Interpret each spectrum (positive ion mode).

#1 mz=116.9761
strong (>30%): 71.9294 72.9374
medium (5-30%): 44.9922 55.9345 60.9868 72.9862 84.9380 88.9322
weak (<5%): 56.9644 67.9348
Likely inorganic or metal-containing ion.

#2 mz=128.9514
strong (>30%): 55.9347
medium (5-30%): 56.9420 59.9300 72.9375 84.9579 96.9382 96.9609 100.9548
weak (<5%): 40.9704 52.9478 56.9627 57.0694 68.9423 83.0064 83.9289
Likely inorganic or metal-containing ion.

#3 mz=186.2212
strong (>30%): 57.0699 [C4H9+] 130.1579 [C8H20N+ (C4H8 lost)] 186.2213 [precursor]
medium (5-30%): 55.9343 74.0963 [C4H12N+] 84.9579 142.0682 158.9263
weak (<5%): 56.9426 82.9580 116.0658 124.8931 125.8733 128.1408 140.9177 145.0345 158.0733
Best ion formula, uncertain: C12H28N+. This spectrum alone may not be enough to confirm it.

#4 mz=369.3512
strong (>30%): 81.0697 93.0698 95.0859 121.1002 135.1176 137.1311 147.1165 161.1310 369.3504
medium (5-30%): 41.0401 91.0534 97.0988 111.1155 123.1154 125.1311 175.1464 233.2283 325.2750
Composition C27H45+; not identified further.

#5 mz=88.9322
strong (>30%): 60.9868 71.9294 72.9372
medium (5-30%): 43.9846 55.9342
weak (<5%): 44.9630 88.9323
Likely inorganic or metal-containing ion.

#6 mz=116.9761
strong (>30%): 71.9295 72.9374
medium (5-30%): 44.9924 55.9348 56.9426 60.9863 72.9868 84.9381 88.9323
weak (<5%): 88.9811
Likely inorganic or metal-containing ion.

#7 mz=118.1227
strong (>30%): 44.0504 58.0655 [C3H8N+ (C3H8O lost)] 59.0738 72.0812 [C4H10N+ (C2H6O lost)]
medium (5-30%): 45.0344 71.9295 72.9367 73.9380 74.0959 [C4H12N+ (C2H4O lost)] 100.1124 [C6H14N+ (H2O lost)] 118.1223 [precursor]
weak (<5%): 46.0668 55.9354 67.9353 70.0649 76.9326 83.9296 89.9380
[M+H]+ of C6H15NO; best candidate, uncertain: N,N-Diethylethanolamine, CCN(CC)CCO. This spectrum alone may not be enough to confirm it.
Chance of each structure for C6H15NO [M+H]+: N,N-Diethylethanolamine, CCN(CC)CCO, p=57%; not listed, p=43%

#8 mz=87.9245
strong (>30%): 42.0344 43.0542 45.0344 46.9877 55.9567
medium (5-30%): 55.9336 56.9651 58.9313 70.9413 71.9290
Likely inorganic or metal-containing ion.

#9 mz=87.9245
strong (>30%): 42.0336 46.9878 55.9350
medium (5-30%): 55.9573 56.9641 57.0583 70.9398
Likely inorganic or metal-containing ion.

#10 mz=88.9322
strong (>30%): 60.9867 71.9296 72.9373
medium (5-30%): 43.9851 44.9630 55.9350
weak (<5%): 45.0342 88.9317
Likely inorganic or metal-containing ion.

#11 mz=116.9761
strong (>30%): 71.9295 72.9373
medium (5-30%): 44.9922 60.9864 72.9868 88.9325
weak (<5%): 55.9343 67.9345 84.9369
Likely inorganic or metal-containing ion.

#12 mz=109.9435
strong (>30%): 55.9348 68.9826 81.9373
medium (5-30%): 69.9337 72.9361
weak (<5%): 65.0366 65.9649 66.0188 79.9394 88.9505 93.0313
Likely inorganic or metal-containing ion.

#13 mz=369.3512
strong (>30%): 85.1012 [C6H13+] 147.1151 161.1322 [C12H17+] 203.1787 [C15H23+] 369.3497 [precursor]
medium (5-30%): 57.0692 [C4H9+] 93.0689 [C7H9+] 95.0861 [C7H11+] 97.1012 [C7H13+] 119.0851 [C9H11+] 123.1157 [C9H15+] 135.1155 [C10H15+] 137.1313 [C10H17+] 149.1304 175.1455 201.1622 259.2405 [C19H31+] 287.2698
Composition C27H45+; not identified further. Likely class: Steroids and steroid derivatives.
Chance of each structure: Cholesterol, CC(C)CCCC(C)C1CCC2C3CC=C4CC(O)CCC4(C)C3CCC12C as [M+H-H2O]+, p=19%; 9,10-seco-5,7,10(19)-cholestatriene, C=C1CCCCC1=CC=C1CCCC2(C)C1CCC2C(C)CCCC(C)C as [M+H]+, p=4%; 5alpha-cholest-7-en-3beta-ol, CC(C)CCCC(C)C1CCC2C3=CCC4CC(O)CCC4(C)C3CCC21C as [M+H-H2O]+, p=4%; not listed, p=73%

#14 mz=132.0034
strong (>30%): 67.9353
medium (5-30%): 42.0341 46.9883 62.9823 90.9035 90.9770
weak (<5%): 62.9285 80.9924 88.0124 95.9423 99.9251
Likely inorganic or metal-containing ion.

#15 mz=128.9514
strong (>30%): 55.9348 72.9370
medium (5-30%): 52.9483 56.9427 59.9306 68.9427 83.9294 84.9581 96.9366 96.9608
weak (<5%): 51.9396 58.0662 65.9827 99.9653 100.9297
Likely inorganic or metal-containing ion.

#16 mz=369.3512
strong (>30%): 81.0710 95.0852 [C7H11+] 97.1023 109.1010 [C8H13+] 135.1155 [C10H15+] 147.1154 161.1314 [C12H17+] 259.2415 [C19H31+] 273.2566 [C20H33+ (C7H12 lost)] 369.3509 [precursor]
medium (5-30%): 58.9605 121.1021 149.1310 175.1476 [C13H19+] 189.1641 [C14H21+] 203.1797 [C15H23+] 215.1791 [C16H23+] 217.1932
[M+H-H2O]+ of C27H46O; best candidate, uncertain: Cholesterol, CC(C)CCCC(C)C1CCC2C3CC=C4CC(O)CCC4(C)C3CCC12C. Likely class: Steroids and steroid derivatives.
Chance of each structure for C27H46O [M+H-H2O]+: Cholesterol, CC(C)CCCC(C)C1CCC2C3CC=C4CC(O)CCC4(C)C3CCC12C, p=58%; not listed, p=42%

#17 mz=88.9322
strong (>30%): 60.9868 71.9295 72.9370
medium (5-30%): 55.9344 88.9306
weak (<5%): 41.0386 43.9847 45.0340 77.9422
Likely inorganic or metal-containing ion.

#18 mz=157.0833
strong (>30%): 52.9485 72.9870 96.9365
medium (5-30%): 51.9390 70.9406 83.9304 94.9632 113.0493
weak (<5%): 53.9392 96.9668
Likely inorganic or metal-containing ion.

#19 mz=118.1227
strong (>30%): 44.0499 [C2H6N+ (C4H10O lost)] 58.0657 [C3H8N+ (C3H8O lost)] 59.0732 72.0813 [C4H10N+ (C2H6O lost)]
medium (5-30%): 45.0338 [C2H5O+ (C4H11N lost)] 46.0657 [C2H8N+ (C4H8O lost)] 67.9352 70.0653 [C4H8N+ (C2H8O lost)] 71.9297 72.9365 74.0967 [C4H12N+ (C2H4O lost)] 100.1120 [C6H14N+ (H2O lost)] 118.1230 [precursor]
weak (<5%): 44.9910 55.9341 62.9818 73.9369 83.9315
Likely N,N-Diethylethanolamine, CCN(CC)CCO (C6H15NO, [M+H]+). Likely class: Organonitrogen compounds.
Chance of each structure for C6H15NO [M+H]+: N,N-Diethylethanolamine, CCN(CC)CCO, p=78%; not listed, p=22%

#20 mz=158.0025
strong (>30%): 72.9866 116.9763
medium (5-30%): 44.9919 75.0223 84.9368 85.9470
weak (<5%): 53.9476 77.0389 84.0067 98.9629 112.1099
Likely inorganic or metal-containing ion.

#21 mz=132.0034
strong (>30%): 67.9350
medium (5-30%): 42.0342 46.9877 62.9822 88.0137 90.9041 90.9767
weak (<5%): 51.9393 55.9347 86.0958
Likely inorganic or metal-containing ion.

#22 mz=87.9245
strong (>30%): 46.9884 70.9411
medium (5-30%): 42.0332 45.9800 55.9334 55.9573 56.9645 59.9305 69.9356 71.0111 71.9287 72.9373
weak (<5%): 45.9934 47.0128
Likely inorganic or metal-containing ion.

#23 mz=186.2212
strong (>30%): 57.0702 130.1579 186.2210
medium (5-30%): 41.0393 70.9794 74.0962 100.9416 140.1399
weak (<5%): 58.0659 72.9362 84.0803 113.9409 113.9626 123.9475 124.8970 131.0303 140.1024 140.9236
Precursor loses C4H8 to 130.1579. Small ions: 74.0962 C4H12N+, 57.0702 C4H9+. Formula: undetermined. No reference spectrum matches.

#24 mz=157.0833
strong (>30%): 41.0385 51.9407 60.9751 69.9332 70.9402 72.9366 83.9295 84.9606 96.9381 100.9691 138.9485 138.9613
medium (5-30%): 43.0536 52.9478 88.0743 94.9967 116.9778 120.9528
Small ions: 43.0536 C3H7+. Formula: undetermined. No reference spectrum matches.

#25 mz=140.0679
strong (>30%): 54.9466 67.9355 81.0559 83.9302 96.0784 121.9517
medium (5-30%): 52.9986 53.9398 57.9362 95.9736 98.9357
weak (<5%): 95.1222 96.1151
Best ion formula, uncertain: C5H11NNaO2+. This spectrum alone may not be enough to confirm it. Some main peaks are unassigned, so the spectrum may be mixed.

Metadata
Source: Homo sapiens
MS platform: 6545 Q-TOF LC/MS
Project: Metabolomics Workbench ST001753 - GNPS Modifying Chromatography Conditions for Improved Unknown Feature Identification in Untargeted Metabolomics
